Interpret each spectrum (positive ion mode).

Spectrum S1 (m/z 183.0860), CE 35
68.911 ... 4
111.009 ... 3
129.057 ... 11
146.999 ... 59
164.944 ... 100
Composition C6H15O6+; not identified further. A better scan would help confirm this. Some main peaks are unassigned, so the spectrum may be mixed. The spectrum may be mixed. Elutes at 12.7 min.

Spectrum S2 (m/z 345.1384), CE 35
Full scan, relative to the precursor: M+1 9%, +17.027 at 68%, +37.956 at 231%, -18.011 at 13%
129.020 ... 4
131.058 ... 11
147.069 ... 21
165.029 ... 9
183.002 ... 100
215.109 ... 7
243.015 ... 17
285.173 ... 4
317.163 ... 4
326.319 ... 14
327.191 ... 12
Best ion formula, uncertain: C12H25O11+. A better scan would help confirm this. Some main peaks are unassigned, so the spectrum may be mixed. Elutes at 12.8 min.

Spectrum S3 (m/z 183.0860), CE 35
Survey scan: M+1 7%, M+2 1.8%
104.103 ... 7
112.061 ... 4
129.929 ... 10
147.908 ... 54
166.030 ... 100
Likely inorganic or metal-containing ion. A better scan would help confirm this. Elutes at 12.8 min.

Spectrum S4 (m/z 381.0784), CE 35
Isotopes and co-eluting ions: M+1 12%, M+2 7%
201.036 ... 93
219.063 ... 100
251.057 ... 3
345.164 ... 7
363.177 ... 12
Likely inorganic or metal-containing ion. A better scan would help confirm this. Elutes at 12.9 min.

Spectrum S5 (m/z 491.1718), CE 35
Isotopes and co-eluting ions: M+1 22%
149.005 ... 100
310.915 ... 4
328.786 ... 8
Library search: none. Candidate ion formulas, none certain: C19H32NaO13+ 0.11; C25H31O8S+ 0.08. Elutes at 13.1 min.

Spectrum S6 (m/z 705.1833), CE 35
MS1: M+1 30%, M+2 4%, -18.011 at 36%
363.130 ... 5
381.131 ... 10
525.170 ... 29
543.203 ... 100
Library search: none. Candidate ion formulas, none certain: C24H37N2O22+ 0.34. Elutes at 13.3 min.

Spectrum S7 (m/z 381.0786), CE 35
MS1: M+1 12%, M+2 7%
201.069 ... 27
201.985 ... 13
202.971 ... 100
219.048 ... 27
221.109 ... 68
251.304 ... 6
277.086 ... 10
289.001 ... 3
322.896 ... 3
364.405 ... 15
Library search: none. Candidate ion formulas, none certain: C13H21N2O7S2+ 0.19. Elutes at 13.4 min.

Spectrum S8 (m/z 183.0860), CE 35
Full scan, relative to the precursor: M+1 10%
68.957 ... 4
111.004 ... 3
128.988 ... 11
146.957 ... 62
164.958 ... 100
Best ion formula, uncertain: C6H15O6+. A better scan would help confirm this. Some main peaks are unassigned, so the spectrum may be mixed. Elutes at 13.8 min.

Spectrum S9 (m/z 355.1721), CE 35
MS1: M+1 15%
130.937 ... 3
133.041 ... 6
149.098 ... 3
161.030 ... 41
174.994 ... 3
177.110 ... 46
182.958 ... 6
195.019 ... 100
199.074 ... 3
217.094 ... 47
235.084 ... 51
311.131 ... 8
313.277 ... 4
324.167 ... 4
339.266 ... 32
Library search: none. No formula scored well. Elutes at 14.1 min.

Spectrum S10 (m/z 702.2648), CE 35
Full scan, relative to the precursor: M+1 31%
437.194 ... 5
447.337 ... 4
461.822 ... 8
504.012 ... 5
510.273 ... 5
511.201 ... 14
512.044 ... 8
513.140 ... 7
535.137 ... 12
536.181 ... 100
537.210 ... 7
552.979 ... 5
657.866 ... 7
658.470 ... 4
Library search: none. Candidate ion formulas, none certain: C37H40N3O11+ 0.19. Elutes at 15.2 min.

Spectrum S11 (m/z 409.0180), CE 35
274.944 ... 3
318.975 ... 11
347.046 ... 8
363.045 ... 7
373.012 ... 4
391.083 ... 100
Likely inorganic or metal-containing ion. A better scan would help confirm this. The spectrum may be mixed. Elutes at 15.3 min.

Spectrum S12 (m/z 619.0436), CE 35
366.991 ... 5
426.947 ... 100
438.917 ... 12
Likely inorganic or metal-containing ion. Elutes at 15.5 min.

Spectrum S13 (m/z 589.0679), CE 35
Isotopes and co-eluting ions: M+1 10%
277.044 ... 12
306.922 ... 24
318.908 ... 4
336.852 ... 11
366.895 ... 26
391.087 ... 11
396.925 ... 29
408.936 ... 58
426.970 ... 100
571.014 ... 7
Likely inorganic or metal-containing ion. Elutes at 15.6 min.

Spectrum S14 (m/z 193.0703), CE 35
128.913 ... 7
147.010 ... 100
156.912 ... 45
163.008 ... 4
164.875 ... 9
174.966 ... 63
Best ion formula, uncertain: C7H13O6+. A better scan would help confirm this. Some main peaks are unassigned, so the spectrum may be mixed. The spectrum may be mixed. Elutes at 15.8 min.

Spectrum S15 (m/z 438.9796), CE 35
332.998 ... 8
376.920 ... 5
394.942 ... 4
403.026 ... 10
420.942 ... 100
Likely inorganic or metal-containing ion. Elutes at 15.8 min.

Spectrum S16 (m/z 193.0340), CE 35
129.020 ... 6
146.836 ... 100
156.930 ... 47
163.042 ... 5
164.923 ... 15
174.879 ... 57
Likely inorganic or metal-containing ion. The spectrum may be mixed. Elutes at 15.9 min.

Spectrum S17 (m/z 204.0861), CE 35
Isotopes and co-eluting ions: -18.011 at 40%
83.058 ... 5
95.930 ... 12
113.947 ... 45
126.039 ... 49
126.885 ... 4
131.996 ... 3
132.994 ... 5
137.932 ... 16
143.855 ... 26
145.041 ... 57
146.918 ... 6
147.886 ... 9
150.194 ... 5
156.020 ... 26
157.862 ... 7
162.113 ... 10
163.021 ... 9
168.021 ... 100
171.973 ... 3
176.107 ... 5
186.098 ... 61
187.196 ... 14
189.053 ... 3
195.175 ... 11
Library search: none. No formula scored well. Precursor loses C6H6 to 126.039. Elutes at 16.1 min.

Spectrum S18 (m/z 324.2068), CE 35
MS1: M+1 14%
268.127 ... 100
Best ion formula, uncertain: C20H26N3O+. A better scan would help confirm this. Some main peaks are unassigned, so the spectrum may be mixed. Elutes at 16.1 min.

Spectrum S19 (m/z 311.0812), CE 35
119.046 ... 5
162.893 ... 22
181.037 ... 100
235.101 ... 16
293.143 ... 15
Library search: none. Candidate ion formulas, none certain: C12H15N4O4S+ 0.08. Elutes at 16.3 min.

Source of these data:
Listed for the study as a whole: Petroselinum crispum, blank sample
MS platform: LTQ-FT (Thermo Fisher Scientific)
Sample metadata: tissue: shoot; organism: Petroselinum crispum; treatment: greenhouse grown, 15N labeled; cultivar: Paramount
Study: LC-MS analysis of parsley
